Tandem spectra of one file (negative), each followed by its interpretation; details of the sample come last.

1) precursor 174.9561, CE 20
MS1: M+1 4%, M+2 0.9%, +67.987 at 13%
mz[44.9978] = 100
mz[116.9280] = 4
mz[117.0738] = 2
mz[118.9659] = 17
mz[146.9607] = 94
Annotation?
Reads as inorganic or metal-containing ion. Eluted at 8.7 min.

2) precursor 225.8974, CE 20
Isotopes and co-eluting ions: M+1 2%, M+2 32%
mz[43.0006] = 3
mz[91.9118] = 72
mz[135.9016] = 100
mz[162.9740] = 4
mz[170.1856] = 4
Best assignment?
Reads as inorganic or metal-containing ion. This scan alone may not settle the call. Eluted at 8.6 min.

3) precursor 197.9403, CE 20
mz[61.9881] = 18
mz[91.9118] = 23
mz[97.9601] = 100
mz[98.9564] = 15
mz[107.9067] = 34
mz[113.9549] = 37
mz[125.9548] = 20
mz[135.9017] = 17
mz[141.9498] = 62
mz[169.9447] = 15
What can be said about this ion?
Reads as inorganic or metal-containing ion. Eluted at 8.7 min.

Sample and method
Organism or sample type: Homo sapiens
Mass spectrometer: Thermo Orbitrap Fusion Lumos Tribrid
Study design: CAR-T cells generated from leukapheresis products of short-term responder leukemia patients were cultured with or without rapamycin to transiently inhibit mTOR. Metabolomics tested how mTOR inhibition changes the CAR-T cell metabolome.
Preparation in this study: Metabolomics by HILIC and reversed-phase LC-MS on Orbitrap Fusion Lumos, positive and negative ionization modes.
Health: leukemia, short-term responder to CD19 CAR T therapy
Material: CAR-T cells
Treatment: untreated control
Method: reversed-phase negative mode
Data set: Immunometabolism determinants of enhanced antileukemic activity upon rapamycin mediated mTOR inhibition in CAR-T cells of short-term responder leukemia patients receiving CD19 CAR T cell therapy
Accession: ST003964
